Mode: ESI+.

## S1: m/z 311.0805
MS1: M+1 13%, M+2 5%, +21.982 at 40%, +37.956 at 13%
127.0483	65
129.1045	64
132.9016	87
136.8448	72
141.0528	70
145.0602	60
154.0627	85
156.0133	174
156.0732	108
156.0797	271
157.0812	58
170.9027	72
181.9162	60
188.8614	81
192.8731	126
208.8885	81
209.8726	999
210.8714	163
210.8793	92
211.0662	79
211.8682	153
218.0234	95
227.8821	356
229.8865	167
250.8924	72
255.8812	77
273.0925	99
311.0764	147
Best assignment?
Tentative composition C12H15N4O4S+. Some main peaks are unassigned, so the spectrum may be mixed. Retention time: 3 s. Collision energy 15.

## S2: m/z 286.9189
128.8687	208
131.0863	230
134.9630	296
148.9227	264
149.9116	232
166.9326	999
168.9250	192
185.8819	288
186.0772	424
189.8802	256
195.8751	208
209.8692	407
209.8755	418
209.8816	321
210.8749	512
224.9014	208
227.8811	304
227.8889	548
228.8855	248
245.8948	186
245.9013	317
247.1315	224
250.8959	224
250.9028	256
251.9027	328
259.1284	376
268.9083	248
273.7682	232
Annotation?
No confident formula. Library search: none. The spectrum may be mixed. Retention time: 19 s. Collision energy 15.

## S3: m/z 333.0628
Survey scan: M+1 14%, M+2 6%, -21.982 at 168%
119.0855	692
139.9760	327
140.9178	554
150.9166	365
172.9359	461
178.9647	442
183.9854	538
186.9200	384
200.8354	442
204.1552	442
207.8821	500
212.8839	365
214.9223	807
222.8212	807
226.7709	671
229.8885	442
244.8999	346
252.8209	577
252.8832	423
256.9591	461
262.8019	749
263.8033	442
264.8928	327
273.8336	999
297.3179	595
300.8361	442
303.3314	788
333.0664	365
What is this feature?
Tentative composition C12H14N4NaO4S+. This ion alone may not settle the call. Some main peaks are unassigned, so the spectrum may be mixed. Retention time: 15 s. Collision energy 15.

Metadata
Instrument: Waters SYNAPT G2-S
